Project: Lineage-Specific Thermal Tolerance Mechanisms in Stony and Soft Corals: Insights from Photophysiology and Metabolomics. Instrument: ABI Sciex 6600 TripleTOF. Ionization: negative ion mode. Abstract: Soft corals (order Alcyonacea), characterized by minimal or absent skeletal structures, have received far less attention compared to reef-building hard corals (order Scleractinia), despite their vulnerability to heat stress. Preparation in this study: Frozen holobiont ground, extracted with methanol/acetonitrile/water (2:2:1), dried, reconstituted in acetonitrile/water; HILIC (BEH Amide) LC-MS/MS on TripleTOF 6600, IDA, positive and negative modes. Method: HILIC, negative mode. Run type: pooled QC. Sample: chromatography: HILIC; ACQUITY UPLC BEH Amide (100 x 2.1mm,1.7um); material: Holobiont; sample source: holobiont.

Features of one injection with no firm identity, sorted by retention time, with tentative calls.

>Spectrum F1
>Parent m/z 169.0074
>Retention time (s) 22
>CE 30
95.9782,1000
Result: Tentative composition C6H5N2O2S-. This scan alone may not settle the call. (p = 0.81)

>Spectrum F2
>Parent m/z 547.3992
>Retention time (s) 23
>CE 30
263.1304,40 C15H19O4-
291.1611,23 C17H23O4-
547.4009,1000 precursor
Result: Tentative composition C33H55O6-. (p = 0.85)

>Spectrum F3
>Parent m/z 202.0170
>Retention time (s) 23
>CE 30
69.9756,1000 C2NS- (loss of C5H8O4)
113.9648,378 C3NO2S- (loss of C4H8O2)
128.9886,518
143.0037,276
Result: Ion C7H8NO4S-, likely [M-H]- of C7H9NO4S; structure open. (p = 0.86)

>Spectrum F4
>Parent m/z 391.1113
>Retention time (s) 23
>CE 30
65.9985,301 C3NO-
112.0393,1000 C5H6NO2-
113.0427,346
176.0337,195 C9H6NO3-
178.0495,377 C9H8NO3-
190.0501,518 C10H8NO3-
206.0441,547 C10H8NO4- (loss of C8H11NO4)
222.0753,203 C11H12NO4- (loss of C7H7NO4)
234.0397,350 C11H8NO5- (loss of C7H11NO3)
248.0550,199 C12H10NO5- (loss of C6H9NO3)
Result: Ion C18H19N2O8-, likely [M-H]- of C18H20N2O8; structure open. (p = 0.79)

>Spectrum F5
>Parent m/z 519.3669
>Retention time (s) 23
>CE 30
255.2308,14 C16H31O2-
263.1308,110 C15H19O4-
519.3702,1000 precursor
Result: Composition C31H51O6-; not identified further. This scan alone may not settle the call. (p = 0.95)

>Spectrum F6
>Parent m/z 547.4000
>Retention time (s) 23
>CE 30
263.1306,34 C15H19O4-
291.1617,22 C17H23O4-
519.3687,5 C31H51O6- (loss of C2H4)
547.4014,1000 precursor
Result: Tentative composition C33H55O6-. (p = 0.85)

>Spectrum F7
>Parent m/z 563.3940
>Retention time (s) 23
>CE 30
255.2313,6 C16H31O2-
307.1570,61 C17H23O5-
547.3980,29
563.3969,1000 precursor
Result: Tentative composition C33H55O7-. This ion alone may not settle the call. (p = 0.77)

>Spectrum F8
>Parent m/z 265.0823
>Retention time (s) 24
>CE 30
40.0196,35
65.9989,1000 C3NO- (loss of C9H13NO4)
96.9598,404
112.0037,80 C4H2NO3- (loss of C8H11NO2)
112.0397,129 C5H6NO2- (loss of C7H7NO3)
140.0353,414 C6H6NO3- (loss of C6H7NO2)
Result: Tentative composition C12H13N2O5-. This ion alone may not settle the call. (p = 0.83)

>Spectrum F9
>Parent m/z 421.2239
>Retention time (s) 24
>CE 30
80.9652,1000 HO3S-
227.1266,17
421.2254,479 precursor
Result: Tentatively Docusate, CCCCC(CC)COC(=O)CC(C(=O)OCC(CC)CCCC)S(=O)(=O)O (C20H38O7S, [M-H]-). (p = 0.52).
Structure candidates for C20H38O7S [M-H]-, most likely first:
- Docusate, CCCCC(CC)COC(=O)CC(C(=O)OCC(CC)CCCC)S(=O)(=O)O (52%)
- CC(COC(=O)CC(C(=O)OCC(C)CC(C)(C)C)S(=O)(=O)O)CC(C)(C)C (9%)
- 1,4-dioctoxy-1,4-dioxobutane-2-sulfonic acid, CCCCCCCCOC(=O)CC(C(=O)OCCCCCCCC)S(=O)(=O)O (8%)
- 1,4-di(octan-4-yloxy)-1,4-dioxobutane-2-sulfonic acid, CCCCC(CCC)OC(=O)CC(C(=O)OC(CCC)CCCC)S(=O)(=O)O (5%)
- 1,4-di(octan-2-yloxy)-1,4-dioxobutane-2-sulfonic acid, CCCCCCC(C)OC(=O)CC(C(=O)OC(C)CCCCCC)S(=O)(=O)O (4%)
- not listed (22%)

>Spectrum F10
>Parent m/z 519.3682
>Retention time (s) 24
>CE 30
255.2300,14 C16H31O2-
263.1313,105 C15H19O4-
519.3716,1000 precursor
Result: Composition C31H51O6-; not identified further. This scan alone may not settle the call. (p = 0.95)

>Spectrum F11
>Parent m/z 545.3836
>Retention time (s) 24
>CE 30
263.1306,61 C15H19O4-
281.2405,7
519.3688,47 C31H51O6- (loss of C2H2)
543.6517,6
545.3876,1000 precursor
Result: Tentative composition C33H53O6-. This scan alone may not settle the call. (p = 0.80)

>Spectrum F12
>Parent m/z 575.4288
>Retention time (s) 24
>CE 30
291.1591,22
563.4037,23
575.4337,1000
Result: Tentative composition C35H59O6-. This ion alone may not settle the call.

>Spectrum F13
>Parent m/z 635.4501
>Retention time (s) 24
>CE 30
351.1844,7 C19H27O6-
379.2123,8 C21H31O6-
607.4294,13
635.4534,1000 precursor
Result: Tentative composition C37H63O8-. This ion alone may not settle the call. (p = 0.78)

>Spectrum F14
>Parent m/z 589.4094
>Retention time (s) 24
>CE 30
166.0506,5
265.1470,65 C15H21O4-
307.1539,20 C17H23O5-
509.2896,6
579.4086,77
587.5300,6
589.4114,1000 precursor
Result: Tentative composition C35H57O7-. This scan alone may not settle the call. (p = 0.83)

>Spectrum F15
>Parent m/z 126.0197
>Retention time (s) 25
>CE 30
65.9985,1000 C3NO- (loss of C2H4O2)
Result: Composition C5H4NO3-; not identified further. This scan alone may not settle the call. (p = 0.95)
